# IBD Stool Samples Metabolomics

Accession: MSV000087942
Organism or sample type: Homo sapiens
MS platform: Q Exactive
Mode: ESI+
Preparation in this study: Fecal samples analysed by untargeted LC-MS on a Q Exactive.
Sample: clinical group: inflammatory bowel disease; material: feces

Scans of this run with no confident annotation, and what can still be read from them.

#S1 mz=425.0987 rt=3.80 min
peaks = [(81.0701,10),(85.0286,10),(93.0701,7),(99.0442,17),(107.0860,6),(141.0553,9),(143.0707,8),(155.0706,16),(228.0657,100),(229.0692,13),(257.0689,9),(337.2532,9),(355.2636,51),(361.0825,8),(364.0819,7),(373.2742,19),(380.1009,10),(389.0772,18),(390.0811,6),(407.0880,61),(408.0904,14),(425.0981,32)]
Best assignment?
Precursor loses H2O to 407.0880, 2 H2O to 389.0772. Low-mass fragments fit 155.0706 C8H11O3+, 143.0707 C7H11O3+, 141.0553 C7H9O3+, 107.0860 C8H11+, 99.0442 C5H7O2+, 93.0701 C7H9+, 85.0286 C4H5O2+, 81.0701 C6H9+. No confident formula. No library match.

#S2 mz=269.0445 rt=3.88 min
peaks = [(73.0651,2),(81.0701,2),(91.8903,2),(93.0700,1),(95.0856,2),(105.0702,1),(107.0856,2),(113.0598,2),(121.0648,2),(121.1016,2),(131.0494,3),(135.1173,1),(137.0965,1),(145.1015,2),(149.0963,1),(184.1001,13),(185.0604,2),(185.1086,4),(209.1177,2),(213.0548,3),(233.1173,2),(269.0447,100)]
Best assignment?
Low-mass fragments fit 113.0598 C6H9O2+, 73.0651 C4H9O+. No confident formula. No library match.

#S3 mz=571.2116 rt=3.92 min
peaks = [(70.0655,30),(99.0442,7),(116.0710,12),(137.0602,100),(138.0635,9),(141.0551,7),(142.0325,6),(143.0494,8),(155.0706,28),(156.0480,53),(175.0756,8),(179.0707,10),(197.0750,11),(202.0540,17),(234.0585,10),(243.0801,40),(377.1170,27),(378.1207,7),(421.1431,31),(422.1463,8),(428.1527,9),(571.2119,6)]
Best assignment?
Low-mass fragments fit 155.0706 C8H11O3+, 141.0551 C7H9O3+, 137.0602 C8H9O2+, 116.0710 C5H10NO2+, 99.0442 C5H7O2+, 70.0655 C4H8N+. Often a marker: 70.0655 (proline immonium); isomers are possible. Formula candidates: C29H35N2O8S+, score 0.38. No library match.

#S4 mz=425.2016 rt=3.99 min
peaks = [(73.0651,15,"C4H9O+"),(81.0337,16,"C5H5O+"),(85.0285,48,"C4H5O2+"),(87.0442,16,"C4H7O2+"),(95.0493,21,"C6H7O+"),(97.0285,29,"C5H5O2+"),(99.0442,62,"C5H7O2+"),(101.0599,22,"C5H9O2+"),(109.0287,23,"C6H5O2+"),(111.0443,16,"C6H7O2+"),(125.0601,29,"C7H9O2+"),(141.0551,39,"C7H9O3+"),(143.0705,37,"C7H11O3+"),(145.1014,18,"C11H13+"),(155.0705,100,"C8H11O3+"),(199.0973,16,"C10H15O4+"),(301.1552,26),(325.2527,21),(353.2480,22),(371.2584,27),(389.2692,28),(409.1761,18)]
Annotation?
Tentative composition C18H33O11+. This ion alone may not settle the call. Estimated probability 0.87.

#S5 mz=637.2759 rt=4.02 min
peaks = [(85.8759,6),(95.0856,8,"C7H11+"),(109.1015,11,"C8H13+"),(133.1015,7,"C10H13+"),(137.0965,46,"C9H13O+"),(166.0509,6,"C8H8NO3+"),(219.8621,6),(239.1796,6,"C18H23+"),(254.1171,12,"C16H16NO2+"),(257.1904,6,"C18H25O+"),(272.1286,59,"C16H18NO3+"),(273.1321,6),(275.2005,22,"C18H27O2+"),(282.1139,7,"C17H16NO3+"),(300.1234,100,"C17H18NO4+"),(301.1267,18),(466.2233,7,"C27H32NO6+"),(484.2333,56,"C27H34NO7+"),(485.2357,15),(527.8398,5),(619.2629,7),(620.2727,7)]
Which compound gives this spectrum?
Tentative composition C34H41N2O10+. Estimated probability 0.57.

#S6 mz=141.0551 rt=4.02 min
peaks = [(53.0392,10,"C4H5+ (loss of C3H4O3)"),(55.0184,3),(55.0548,3),(56.9427,7),(59.0497,3),(70.0655,3),(71.0495,7,"C4H7O+ (loss of C3H2O2)"),(72.9374,19),(81.0337,43,"C5H5O+ (loss of C2H4O2)"),(82.0370,3),(85.0286,13,"C4H5O2+ (loss of C3H4O)"),(85.0650,6,"C5H9O+ (loss of C2O2)"),(90.9478,10),(95.0493,3),(98.0966,3),(109.0287,100,"C6H5O2+ (loss of CH4O)"),(110.0320,7),(111.0443,5,"C6H7O2+ (loss of CH2O)"),(113.0599,15,"C6H9O2+ (loss of CO)"),(113.9640,63),(131.9747,17),(141.0551,22,"C7H9O3+ precursor")]
What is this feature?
Ion C7H9O3+, likely [M+H]+ of C7H8O3; structure open. Estimated probability 0.89.

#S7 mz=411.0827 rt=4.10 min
peaks = [(81.0338,24,"C5H5O+"),(81.0700,21),(85.0286,29,"C4H5O2+"),(95.0492,25,"C6H7O+"),(97.0285,19,"C5H5O2+"),(99.0442,46,"C5H7O2+"),(101.0598,14),(109.0288,19,"C6H5O2+"),(111.0442,19,"C6H7O2+"),(125.0600,22),(141.0551,30),(155.0705,84),(173.0813,22),(214.0502,84,"C12H8NO3+"),(319.0710,17),(347.0661,14,"C19H11N2O5+ (loss of CH2O2 + H2O)"),(359.1857,61),(366.0850,19,"C19H14N2O6+•"),(375.0611,31,"C20H11N2O6+ (loss of 2 H2O)"),(393.0720,100,"C20H13N2O7+ (loss of H2O)"),(394.0756,25),(411.0816,41,"C20H15N2O8+ precursor")]
Which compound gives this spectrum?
Ion C20H15N2O8+, likely [M+H]+ of C20H14N2O8; structure open. This scan alone may not settle the call. Estimated probability 0.75.

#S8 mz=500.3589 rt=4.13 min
peaks = [(67.0547,12,"C5H7+"),(73.0651,14,"C4H9O+"),(87.0443,13,"C4H7O2+"),(93.0700,10,"C7H9+"),(95.0490,11,"C6H7O+"),(95.0857,15,"C7H11+"),(99.0442,16,"C5H7O2+"),(119.0858,15,"C9H11+"),(121.1014,18,"C9H13+"),(131.0858,10,"C10H11+"),(141.0550,21,"C7H9O3+"),(143.0706,42,"C7H11O3+"),(145.1015,16,"C11H13+"),(155.0706,17,"C8H11O3+"),(159.1171,12,"C12H15+"),(161.1326,13,"C12H17+"),(213.1642,12,"C16H21+"),(383.2946,13,"C26H39O2+"),(429.3000,100,"C27H41O4+ (loss of H9NO3)"),(430.3022,34),(447.3109,28,"C27H43O5+ (loss of 2 H2O + NH3)"),(484.1154,12)]
Identity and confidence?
Tentative composition C27H50NO7+. Estimated probability 0.83.

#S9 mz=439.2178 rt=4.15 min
peaks = [(73.0652,15,"C4H9O+"),(81.0338,14,"C5H5O+"),(81.0702,10,"C6H9+"),(85.0286,16,"C4H5O2+"),(87.0443,11,"C4H7O2+"),(95.0492,25,"C6H7O+"),(95.0858,10,"C7H11+"),(97.0287,11,"C5H5O2+"),(99.0442,61,"C5H7O2+"),(101.0599,16,"C5H9O2+"),(109.1017,9,"C8H13+"),(113.0599,12,"C6H9O2+"),(121.1017,10,"C9H13+"),(125.0601,29,"C7H9O2+"),(127.0758,14,"C7H11O2+"),(141.0551,26,"C7H9O3+"),(143.0707,13,"C7H11O3+"),(155.0706,100,"C8H11O3+"),(173.0812,14,"C8H13O4+"),(243.1498,10),(385.3109,10),(423.1928,11)]
What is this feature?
Ion C19H35O11+, likely [M+H]+ of C19H34O11; structure open. Estimated probability 0.80.

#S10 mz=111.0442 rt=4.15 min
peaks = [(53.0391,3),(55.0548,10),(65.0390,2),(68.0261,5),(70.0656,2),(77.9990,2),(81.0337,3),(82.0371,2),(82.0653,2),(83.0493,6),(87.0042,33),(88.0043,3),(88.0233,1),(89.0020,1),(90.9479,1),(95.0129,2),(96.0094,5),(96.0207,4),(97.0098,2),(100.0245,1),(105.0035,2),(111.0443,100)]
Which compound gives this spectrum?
Ion C6H7O2+, likely [M+H]+ of C6H6O2; structure open.

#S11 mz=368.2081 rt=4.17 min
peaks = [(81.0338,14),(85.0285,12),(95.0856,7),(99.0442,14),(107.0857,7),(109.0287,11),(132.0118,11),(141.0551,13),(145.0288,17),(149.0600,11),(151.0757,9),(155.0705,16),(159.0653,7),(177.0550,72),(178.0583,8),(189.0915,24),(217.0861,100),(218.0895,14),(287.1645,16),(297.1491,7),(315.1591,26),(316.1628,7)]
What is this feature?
Low-mass fragments fit 159.0653 C7H11O4+, 155.0705 C8H11O3+, 151.0757 C9H11O2+, 141.0551 C7H9O3+, 109.0287 C6H5O2+, 107.0857 C8H11+, 99.0442 C5H7O2+, 95.0856 C7H11+, 85.0285 C4H5O2+, 81.0338 C5H5O+. No confident formula. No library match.

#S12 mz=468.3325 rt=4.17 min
peaks = [(81.0701,38,"C6H9+"),(95.0856,24,"C7H11+"),(97.0650,17,"C6H9O+"),(99.0441,31,"C5H7O2+"),(109.1016,25,"C8H13+"),(113.0599,15,"C6H9O2+"),(119.0859,19,"C9H11+"),(133.1016,15,"C10H13+"),(143.0705,29,"C7H11O3+"),(145.1016,23,"C11H13+"),(147.1173,16,"C11H15+"),(155.0705,30,"C8H11O3+"),(157.1014,15,"C12H13+"),(197.1331,18,"C15H17+"),(253.1952,100,"C19H25+"),(254.2016,21),(271.2056,36),(288.0868,16),(379.2632,52,"C26H35O2+ (loss of H11NO4)"),(379.3000,22),(397.2751,35,"C26H37O3+ (loss of H9NO3)"),(397.3095,16)]
Best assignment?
Ion C26H46NO6+, likely [M+NH4]+ of C26H42O6; structure open. Estimated probability 0.79.

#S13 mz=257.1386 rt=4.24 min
peaks = [(59.0496,47,"C3H7O+"),(71.0495,11,"C4H7O+"),(73.0651,65,"C4H9O+"),(81.0337,37,"C5H5O+"),(81.0700,14,"C6H9+"),(83.0493,11,"C5H7O+"),(87.0442,15,"C4H7O2+"),(95.0856,12,"C7H11+"),(97.0648,14,"C6H9O+"),(99.0441,12,"C5H7O2+"),(109.0287,56,"C6H5O2+"),(111.0443,16,"C6H7O2+"),(125.0236,13,"C6H5O3+"),(125.0603,17,"C7H9O2+"),(133.0863,10,"C6H13O3+"),(139.0396,11,"C7H7O3+"),(139.0760,15,"C8H11O2+"),(141.0551,42,"C7H9O3+"),(167.0708,25,"C9H11O3+ (loss of C4H10O2)"),(185.0814,69,"C9H13O4+ (loss of C4H8O)"),(221.1540,11),(257.1385,100,"C13H21O5+ precursor")]
What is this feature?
Tentative composition C13H21O5+. The call may need more than this one scan. Estimated probability 0.57.

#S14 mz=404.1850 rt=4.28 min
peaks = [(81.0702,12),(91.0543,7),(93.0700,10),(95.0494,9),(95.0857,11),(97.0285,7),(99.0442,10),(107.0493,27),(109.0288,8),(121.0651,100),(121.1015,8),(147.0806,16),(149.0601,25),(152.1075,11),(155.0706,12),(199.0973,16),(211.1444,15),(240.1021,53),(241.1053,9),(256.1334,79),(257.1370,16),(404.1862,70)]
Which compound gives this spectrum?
Low-mass fragments fit 155.0706 C8H11O3+, 152.1075 C9H14NO+, 121.1015 C9H13+, 121.0651 C8H9O+, 109.0288 C6H5O2+, 107.0493 C7H7O+, 99.0442 C5H7O2+, 97.0285 C5H5O2+, 95.0857 C7H11+, 95.0494 C6H7O+, 93.0700 C7H9+, 91.0543 C7H7+, 81.0702 C6H9+. Formula candidates: C17H30N3O6S+, score 0.47. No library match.

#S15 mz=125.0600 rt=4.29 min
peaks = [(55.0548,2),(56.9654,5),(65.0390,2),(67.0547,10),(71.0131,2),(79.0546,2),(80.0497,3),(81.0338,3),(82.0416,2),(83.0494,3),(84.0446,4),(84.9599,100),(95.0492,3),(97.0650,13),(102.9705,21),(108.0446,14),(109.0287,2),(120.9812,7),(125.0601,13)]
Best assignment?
The ion is C7H9O2+. May be an in-source fragment. Much of the strong signal is not assigned to this ion.

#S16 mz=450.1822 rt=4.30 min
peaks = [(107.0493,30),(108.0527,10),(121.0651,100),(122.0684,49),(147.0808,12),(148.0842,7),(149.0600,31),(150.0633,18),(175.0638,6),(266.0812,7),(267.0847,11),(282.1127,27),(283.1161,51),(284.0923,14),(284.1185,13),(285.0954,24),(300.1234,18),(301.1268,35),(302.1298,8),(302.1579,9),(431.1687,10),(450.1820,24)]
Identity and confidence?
Low-mass fragments fit 121.0651 C8H9O+, 107.0493 C7H7O+. No confident formula. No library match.

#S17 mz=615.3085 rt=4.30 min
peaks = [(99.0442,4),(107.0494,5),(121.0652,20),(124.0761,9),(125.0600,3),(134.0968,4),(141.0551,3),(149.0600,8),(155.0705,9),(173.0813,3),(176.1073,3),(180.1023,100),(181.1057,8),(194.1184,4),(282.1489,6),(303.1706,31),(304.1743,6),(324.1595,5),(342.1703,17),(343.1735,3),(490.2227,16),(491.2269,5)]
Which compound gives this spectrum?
Low-mass fragments fit 155.0705 C8H11O3+, 124.0761 C7H10NO+, 121.0652 C8H9O+, 107.0494 C7H7O+. No confident formula. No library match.

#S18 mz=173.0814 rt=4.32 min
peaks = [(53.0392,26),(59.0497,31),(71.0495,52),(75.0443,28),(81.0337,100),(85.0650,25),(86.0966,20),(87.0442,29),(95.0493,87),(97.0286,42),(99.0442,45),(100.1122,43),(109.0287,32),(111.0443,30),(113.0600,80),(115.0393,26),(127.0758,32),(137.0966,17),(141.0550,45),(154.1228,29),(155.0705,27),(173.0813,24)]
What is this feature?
Precursor loses H2O to 155.0705, CH4O to 141.0550, CH2O2 to 127.0758, C2H4O2 to 113.0600. Low-mass fragments fit 155.0705 C8H11O3+, 141.0550 C7H9O3+, 127.0758 C7H11O2+, 115.0393 C5H7O3+, 113.0600 C6H9O2+, 111.0443 C6H7O2+, 99.0442 C5H7O2+, 97.0286 C5H5O2+, 95.0493 C6H7O+, 87.0442 C4H7O2+, 85.0650 C5H9O+, 81.0337 C5H5O+, 75.0443 C3H7O2+, 71.0495 C4H7O+, 59.0497 C3H7O+, 53.0392 C4H5+. No confident formula. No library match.

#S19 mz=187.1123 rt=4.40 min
peaks = [(55.0548,1,"C4H7+"),(72.0811,2),(81.0700,1),(95.0492,3,"C6H7O+ (loss of C7H8)"),(98.0965,1),(101.0599,1),(107.0493,8,"C7H7O+ (loss of C6H8)"),(111.0443,4),(112.0521,1),(117.9598,1),(118.9678,1),(119.9756,2),(121.0651,2,"C8H9O+ (loss of C5H6)"),(126.0555,1),(127.0757,5),(131.0496,2,"C9H7O+ (loss of C4H8)"),(133.0653,3,"C9H9O+ (loss of C4H6)"),(145.0652,32,"C10H9O+ (loss of C3H6)"),(146.0685,2),(153.0913,1),(159.0806,7,"C11H11O+ (loss of C2H4)"),(187.1122,100,"C13H15O+ precursor")]
Annotation?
Tentative composition C13H15O+. Estimated probability 0.51.

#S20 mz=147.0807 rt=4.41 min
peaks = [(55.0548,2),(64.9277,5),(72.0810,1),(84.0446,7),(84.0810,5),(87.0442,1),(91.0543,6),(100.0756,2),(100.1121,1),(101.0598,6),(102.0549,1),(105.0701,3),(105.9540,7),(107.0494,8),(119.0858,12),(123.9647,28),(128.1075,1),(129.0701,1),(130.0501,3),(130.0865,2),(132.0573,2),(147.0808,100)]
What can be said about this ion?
Precursor loses CO to 119.0858, C2H2O to 105.0701. Low-mass fragments fit 119.0858 C9H11+, 107.0494 C7H7O+, 105.0701 C8H9+, 91.0543 C7H7+, 84.0810 C5H10N+, 55.0548 C4H7+. Often a marker: 91.0543 (benzyl or tropylium), 84.0810 (lysine or pipecolate immonium); isomers are possible. No confident formula. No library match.

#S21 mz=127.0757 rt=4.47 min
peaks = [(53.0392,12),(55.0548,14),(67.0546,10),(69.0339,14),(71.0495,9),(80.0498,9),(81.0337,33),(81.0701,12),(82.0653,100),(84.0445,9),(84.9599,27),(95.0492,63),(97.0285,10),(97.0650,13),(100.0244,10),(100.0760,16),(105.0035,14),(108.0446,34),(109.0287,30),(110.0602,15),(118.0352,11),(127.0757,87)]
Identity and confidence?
Ion C7H11O2+, likely [M+H]+ of C7H10O2; structure open.

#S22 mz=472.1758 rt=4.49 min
peaks = [(93.0699,5,"C7H9+"),(95.0856,2),(107.0493,18,"C7H7O+"),(109.1014,2),(121.0651,100,"C8H9O+"),(122.0685,7),(149.0600,45,"C9H9O2+"),(150.0632,3),(198.0552,2),(216.0658,8,"C12H10NO3+"),(306.1128,10,"C19H16NO3+"),(324.1232,33,"C19H18NO4+"),(325.1267,8)]
What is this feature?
Tentative composition C28H26NO6+. Estimated probability 0.61.
Structure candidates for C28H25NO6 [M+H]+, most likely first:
  CCOc1ccc(C(=O)c2cn(Cc3ccccc3OC)c3cc4c(cc3c2=O)OCCO4)cc1, p=0.15
  COc1ccc(COC(=O)C2=C(C)NC3=C(C(=O)CCC3)C2c2coc3ccccc3c2=O)cc1, p=0.07
  not listed, p=0.78
